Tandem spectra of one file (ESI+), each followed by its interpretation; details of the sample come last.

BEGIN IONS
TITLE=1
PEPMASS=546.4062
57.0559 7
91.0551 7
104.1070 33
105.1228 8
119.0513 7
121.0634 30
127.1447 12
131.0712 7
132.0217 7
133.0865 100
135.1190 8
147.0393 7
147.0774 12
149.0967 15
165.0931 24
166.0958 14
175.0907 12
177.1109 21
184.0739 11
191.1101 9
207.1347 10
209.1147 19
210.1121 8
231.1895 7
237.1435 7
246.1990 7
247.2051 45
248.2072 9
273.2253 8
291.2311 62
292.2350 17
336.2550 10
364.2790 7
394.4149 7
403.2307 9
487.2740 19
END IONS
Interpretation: Tentative composition C29H56NO8+. Retention time: 2229 s.
Peak assignments: m/z 91.0551 C7H7+; m/z 121.0634 C8H9O+; m/z 131.0712 C6H11O3+; m/z 149.0967 C10H13O+; m/z 184.0739 C12H10NO+; m/z 209.1147 C12H17O3+; m/z 210.1121 C11H16NO3+; m/z 247.2051 C17H27O+; m/z 291.2311 C19H31O2+; m/z 403.2307 C20H35O8+

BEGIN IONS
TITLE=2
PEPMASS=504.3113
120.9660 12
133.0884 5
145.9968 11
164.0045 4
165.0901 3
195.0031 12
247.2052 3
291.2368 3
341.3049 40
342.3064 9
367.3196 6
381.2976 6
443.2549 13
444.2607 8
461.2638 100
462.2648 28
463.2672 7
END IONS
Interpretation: A weak lead: LPE 18:0, C23H48NO7P, [M+Na]+. This scan alone may not settle the call. Retention time: 2203 s.
Peak assignments: m/z 145.9968 C2H6NNaO3P+; m/z 341.3049 C21H41O3+; m/z 367.3196 C21H44NaO3+; m/z 381.2976 C21H42NaO4+; m/z 443.2549 C21H41NaO6P+; m/z 461.2638 C21H43NaO7P+

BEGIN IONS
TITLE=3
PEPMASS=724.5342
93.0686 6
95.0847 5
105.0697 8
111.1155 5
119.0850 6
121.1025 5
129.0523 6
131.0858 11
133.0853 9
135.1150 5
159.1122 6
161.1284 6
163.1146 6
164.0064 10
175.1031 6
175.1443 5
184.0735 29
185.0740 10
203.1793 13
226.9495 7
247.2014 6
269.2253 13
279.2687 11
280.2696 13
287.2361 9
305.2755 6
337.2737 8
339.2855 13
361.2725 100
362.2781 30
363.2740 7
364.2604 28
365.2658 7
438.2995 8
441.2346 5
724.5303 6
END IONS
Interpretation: Ion C41H75NO7P+, likely [M+H]+ of C41H74NO7P; structure open. Class: Glycerophospholipids. Retention time: 2122 s.
Peak assignments: m/z 93.0686 C7H9+; m/z 95.0847 C7H11+; m/z 105.0697 C8H9+; m/z 111.1155 C8H15+; m/z 119.0850 C9H11+; m/z 121.1025 C9H13+; m/z 129.0523 C6H9O3+; m/z 131.0858 C10H11+; m/z 135.1150 C10H15+; m/z 203.1793 C15H23+; m/z 269.2253 C20H29+; m/z 279.2687 C19H35O+; m/z 287.2361 C20H31O+; m/z 337.2737 C21H37O3+; m/z 339.2855 C21H39O3+; m/z 361.2725 C23H37O3+; m/z 438.2995 C21H45NO6P+; m/z 441.2346 C23H38O6P+; m/z 724.5303 precursor

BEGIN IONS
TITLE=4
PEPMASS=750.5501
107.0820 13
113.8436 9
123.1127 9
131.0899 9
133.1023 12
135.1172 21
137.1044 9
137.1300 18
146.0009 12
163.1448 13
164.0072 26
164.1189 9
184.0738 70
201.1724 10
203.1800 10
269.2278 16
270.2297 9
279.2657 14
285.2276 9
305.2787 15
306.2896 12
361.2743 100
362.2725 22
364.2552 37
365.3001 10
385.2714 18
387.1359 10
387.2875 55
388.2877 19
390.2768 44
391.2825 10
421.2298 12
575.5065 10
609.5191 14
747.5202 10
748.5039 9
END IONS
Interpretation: Tentative composition C43H77NO7P+. Retention time: 2055 s.
Peak assignments: m/z 133.1023 C10H13+; m/z 135.1172 C10H15+; m/z 146.0009 C4H5NO3P+; m/z 203.1800 C15H23+; m/z 269.2278 C20H29+; m/z 279.2657 C19H35O+; m/z 361.2743 C23H37O3+; m/z 365.3001 C23H41O3+; m/z 387.2875 C25H39O3+; m/z 421.2298 C20H38O7P+; m/z 575.5065 C37H67O4+

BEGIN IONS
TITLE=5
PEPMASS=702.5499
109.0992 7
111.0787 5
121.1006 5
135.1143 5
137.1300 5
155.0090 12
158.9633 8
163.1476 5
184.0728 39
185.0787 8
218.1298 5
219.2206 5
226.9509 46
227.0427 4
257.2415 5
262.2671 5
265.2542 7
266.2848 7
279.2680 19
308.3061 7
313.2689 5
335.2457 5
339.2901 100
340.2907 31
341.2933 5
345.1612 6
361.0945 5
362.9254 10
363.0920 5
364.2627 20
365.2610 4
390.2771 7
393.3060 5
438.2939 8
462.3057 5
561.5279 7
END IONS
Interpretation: Tentative composition C39H77NO7P+. Retention time: 2033 s.
Peak assignments: m/z 109.0992 C8H13+; m/z 111.0787 C7H11O+; m/z 121.1006 C9H13+; m/z 155.0090 C3H8O5P+; m/z 163.1476 C12H19+; m/z 184.0728 C5H15NO4P+; m/z 265.2542 C18H33O+; m/z 266.2848 C18H36N+; m/z 279.2680 C19H35O+; m/z 339.2901 C21H39O3+; m/z 390.2771 C20H41NO4P+; m/z 438.2939 C21H45NO6P+; m/z 561.5279 C37H69O3+

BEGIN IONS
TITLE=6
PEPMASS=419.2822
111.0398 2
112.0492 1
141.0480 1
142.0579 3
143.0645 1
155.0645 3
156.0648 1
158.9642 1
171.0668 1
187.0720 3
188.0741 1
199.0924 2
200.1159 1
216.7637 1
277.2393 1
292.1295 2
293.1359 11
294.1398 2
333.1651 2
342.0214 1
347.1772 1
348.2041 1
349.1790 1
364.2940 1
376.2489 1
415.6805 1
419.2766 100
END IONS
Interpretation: Tentative composition C25H39O5+. Retention time: 2264 s.
Peak assignments: m/z 277.2393 C15H33O4+; m/z 293.1359 C16H21O5+; m/z 333.1651 C19H25O5+; m/z 419.2766 precursor

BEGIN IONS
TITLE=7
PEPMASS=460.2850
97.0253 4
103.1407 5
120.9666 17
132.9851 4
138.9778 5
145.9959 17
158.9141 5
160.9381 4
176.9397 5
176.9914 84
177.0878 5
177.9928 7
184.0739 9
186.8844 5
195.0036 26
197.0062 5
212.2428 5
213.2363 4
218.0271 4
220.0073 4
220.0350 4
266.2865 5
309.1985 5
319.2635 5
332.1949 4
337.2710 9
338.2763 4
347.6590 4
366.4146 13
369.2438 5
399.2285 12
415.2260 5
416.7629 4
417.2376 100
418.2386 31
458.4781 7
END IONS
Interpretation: Ion C21H44NNaO6P+, likely [M+Na]+ of C21H44NO6P; structure open. This scan alone may not settle the call. Retention time: 2010 s.
Peak assignments: m/z 97.0253 C3H6NaO2+; m/z 120.9666 C2H2O4P+; m/z 138.9778 C2H4O5P+; m/z 145.9959 C2H6NNaO3P+; m/z 176.9914 C3H7NaO5P+; m/z 266.2865 C18H36N+; m/z 337.2710 C19H38NaO3+; m/z 399.2285 C19H37NaO5P+; m/z 417.2376 C19H39NaO6P+

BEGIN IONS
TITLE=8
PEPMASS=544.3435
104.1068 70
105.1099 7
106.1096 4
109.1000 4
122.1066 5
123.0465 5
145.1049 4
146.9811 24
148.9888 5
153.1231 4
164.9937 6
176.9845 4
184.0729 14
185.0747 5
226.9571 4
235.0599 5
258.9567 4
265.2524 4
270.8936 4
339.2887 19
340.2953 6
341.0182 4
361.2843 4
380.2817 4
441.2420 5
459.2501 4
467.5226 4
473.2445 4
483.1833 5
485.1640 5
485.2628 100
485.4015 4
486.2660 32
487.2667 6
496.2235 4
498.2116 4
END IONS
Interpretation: A weak lead: LPC 18:1, C26H52NO7P, [M+Na]+. Retention time: 2017 s.
Peak assignments: m/z 104.1068 C5H14NO+; m/z 146.9811 C2H5NaO4P+; m/z 153.1231 C8H18NaO+; m/z 485.2628 C23H43NaO7P+

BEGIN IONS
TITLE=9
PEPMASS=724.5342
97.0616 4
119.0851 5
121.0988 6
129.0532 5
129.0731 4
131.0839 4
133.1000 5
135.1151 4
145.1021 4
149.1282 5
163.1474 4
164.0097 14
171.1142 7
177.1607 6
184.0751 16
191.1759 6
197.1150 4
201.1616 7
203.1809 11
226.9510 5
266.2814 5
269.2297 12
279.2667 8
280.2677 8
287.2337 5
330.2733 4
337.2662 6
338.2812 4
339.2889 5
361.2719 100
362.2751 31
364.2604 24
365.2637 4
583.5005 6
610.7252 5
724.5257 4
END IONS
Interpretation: Ion C41H75NO7P+, likely [M+H]+ of C41H74NO7P; structure open. Class: Glycerophospholipids. Retention time: 2084 s.
Peak assignments: m/z 119.0851 C9H11+; m/z 129.0532 C6H9O3+; m/z 131.0839 C10H11+; m/z 133.1000 C10H13+; m/z 135.1151 C10H15+; m/z 145.1021 C11H13+; m/z 164.0097 C4H7NO4P+; m/z 184.0751 C12H10NO+; m/z 201.1616 C15H21+; m/z 203.1809 C15H23+; m/z 266.2814 C18H36N+; m/z 279.2667 C19H35O+; m/z 287.2337 C20H31O+; m/z 339.2889 C21H39O3+; m/z 361.2719 C23H37O3+; m/z 724.5257 precursor

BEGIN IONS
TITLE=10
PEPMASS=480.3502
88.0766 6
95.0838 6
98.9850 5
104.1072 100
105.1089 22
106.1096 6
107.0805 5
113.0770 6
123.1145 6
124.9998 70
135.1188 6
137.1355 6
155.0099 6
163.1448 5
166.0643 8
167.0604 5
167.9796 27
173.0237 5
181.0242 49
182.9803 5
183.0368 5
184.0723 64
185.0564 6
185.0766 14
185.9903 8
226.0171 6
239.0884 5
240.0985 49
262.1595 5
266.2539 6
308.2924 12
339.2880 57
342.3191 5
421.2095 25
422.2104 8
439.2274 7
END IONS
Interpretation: Ion C24H51NO6P+, likely [M+H]+ of C24H50NO6P; structure open. Retention time: 2017 s.
Peak assignments: m/z 88.0766 C4H10NO+; m/z 95.0838 C7H11+; m/z 98.9850 H4O4P+; m/z 104.1072 C5H14NO+; m/z 123.1145 C9H15+; m/z 124.9998 C2H6O4P+; m/z 155.0099 C3H8O5P+; m/z 181.0242 C5H10O5P+; m/z 184.0723 C5H15NO4P+; m/z 185.0564 C5H14O5P+; m/z 308.2924 C20H38NO+; m/z 339.2880 C21H39O3+

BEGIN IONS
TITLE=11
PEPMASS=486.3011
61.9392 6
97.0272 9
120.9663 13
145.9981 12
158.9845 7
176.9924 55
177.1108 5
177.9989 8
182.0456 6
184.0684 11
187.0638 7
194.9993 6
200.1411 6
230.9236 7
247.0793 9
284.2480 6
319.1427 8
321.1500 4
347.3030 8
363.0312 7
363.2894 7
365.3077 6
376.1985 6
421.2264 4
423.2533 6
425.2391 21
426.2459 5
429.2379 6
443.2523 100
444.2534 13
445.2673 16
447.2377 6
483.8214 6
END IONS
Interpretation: Probably LPE O-18:2, C23H46NO6P, as [M+Na]+. This scan alone may not settle the call. Retention time: 2062 s.
Peak assignments: m/z 120.9663 C2H2O4P+; m/z 158.9845 C5H4O4P+; m/z 425.2391 C21H39NaO5P+; m/z 429.2379 C20H39NaO6P+; m/z 443.2523 C21H41NaO6P+

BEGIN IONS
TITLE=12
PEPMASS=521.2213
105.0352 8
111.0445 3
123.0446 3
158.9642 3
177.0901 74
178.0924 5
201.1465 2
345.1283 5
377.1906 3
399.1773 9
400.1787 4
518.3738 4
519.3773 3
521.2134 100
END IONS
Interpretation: Ion C28H34NaO8+, likely [M+Na]+ of C28H34O8; structure open. Retention time: 2267 s.
Peak assignments: m/z 123.0446 C7H7O2+; m/z 177.0901 C11H13O2+; m/z 521.2134 precursor

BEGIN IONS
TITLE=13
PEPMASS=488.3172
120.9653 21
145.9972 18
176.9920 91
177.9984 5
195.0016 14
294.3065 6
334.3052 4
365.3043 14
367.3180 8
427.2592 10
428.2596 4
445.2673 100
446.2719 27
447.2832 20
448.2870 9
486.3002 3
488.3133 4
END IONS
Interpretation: A weak lead: LPE O-18:1, C23H48NO6P, [M+Na]+. Retention time: 2303 s.
Peak assignments: m/z 145.9972 C2H6NNaO3P+; m/z 195.0016 C3H9NaO6P+; m/z 367.3180 C21H44NaO3+; m/z 427.2592 C21H41NaO5P+; m/z 445.2673 C21H43NaO6P+; m/z 488.3133 precursor

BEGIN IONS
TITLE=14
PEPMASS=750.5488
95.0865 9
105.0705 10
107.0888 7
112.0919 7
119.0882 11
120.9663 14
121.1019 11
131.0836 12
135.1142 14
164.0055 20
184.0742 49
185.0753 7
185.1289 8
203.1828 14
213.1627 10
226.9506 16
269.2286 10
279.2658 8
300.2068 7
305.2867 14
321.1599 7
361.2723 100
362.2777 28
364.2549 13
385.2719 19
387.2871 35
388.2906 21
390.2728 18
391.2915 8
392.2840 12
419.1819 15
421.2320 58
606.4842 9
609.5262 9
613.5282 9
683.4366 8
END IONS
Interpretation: Tentative composition C43H77NO7P+. Retention time: 2100 s.
Peak assignments: m/z 95.0865 C7H11+; m/z 105.0705 C8H9+; m/z 120.9663 C2H2O4P+; m/z 121.1019 C9H13+; m/z 131.0836 C10H11+; m/z 213.1627 C16H21+; m/z 269.2286 C20H29+; m/z 279.2658 C19H35O+; m/z 361.2723 C23H37O3+; m/z 387.2871 C25H39O3+; m/z 390.2728 C20H41NO4P+; m/z 421.2320 C20H38O7P+; m/z 609.5262 C41H69O3+; m/z 613.5282 C37H74O4P+

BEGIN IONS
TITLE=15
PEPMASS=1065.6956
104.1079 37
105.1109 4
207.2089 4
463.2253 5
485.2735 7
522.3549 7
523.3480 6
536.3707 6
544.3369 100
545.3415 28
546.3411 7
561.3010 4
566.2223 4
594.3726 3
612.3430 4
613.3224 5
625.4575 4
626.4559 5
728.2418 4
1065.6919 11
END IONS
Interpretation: The ion is C52H104N2NaO14P2+. Some main peaks are unassigned, so the spectrum may be mixed. Retention time: 2009 s.

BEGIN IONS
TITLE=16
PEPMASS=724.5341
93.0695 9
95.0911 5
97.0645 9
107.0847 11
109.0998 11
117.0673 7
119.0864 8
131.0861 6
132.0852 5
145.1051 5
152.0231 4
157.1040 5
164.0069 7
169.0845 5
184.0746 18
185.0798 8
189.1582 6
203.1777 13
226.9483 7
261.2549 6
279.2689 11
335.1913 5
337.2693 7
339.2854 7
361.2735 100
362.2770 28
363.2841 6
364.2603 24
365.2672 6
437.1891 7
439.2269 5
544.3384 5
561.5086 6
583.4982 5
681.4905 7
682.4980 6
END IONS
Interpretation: Tentative composition C41H75NO7P+. Retention time: 1971 s.
Peak assignments: m/z 93.0695 C7H9+; m/z 97.0645 C6H9O+; m/z 107.0847 C8H11+; m/z 109.0998 C8H13+; m/z 119.0864 C9H11+; m/z 131.0861 C10H11+; m/z 169.0845 C9H13O3+; m/z 203.1777 C15H23+; m/z 261.2549 C19H33+; m/z 279.2689 C19H35O+; m/z 337.2693 C21H37O3+; m/z 339.2854 C21H39O3+; m/z 361.2735 C23H37O3+; m/z 365.2672 C22H37O4+; m/z 439.2269 C23H36O6P+; m/z 544.3384 C28H51NO7P+; m/z 681.4905 C39H70O7P+

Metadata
Organism or sample type: Homo sapiens
Instrument: maXis
Study design: Sputum samples from people with cystic fibrosis are compared with samples from non-CF (healthy) individuals by LC-MS/MS on a maXis instrument. The design supports a comparison of disease groups.
Material: sputum
Method: maXis instrument, HPLC
Clinical group: cystic fibrosis
Project: CF sputum HPLC CF v non-CF maxis
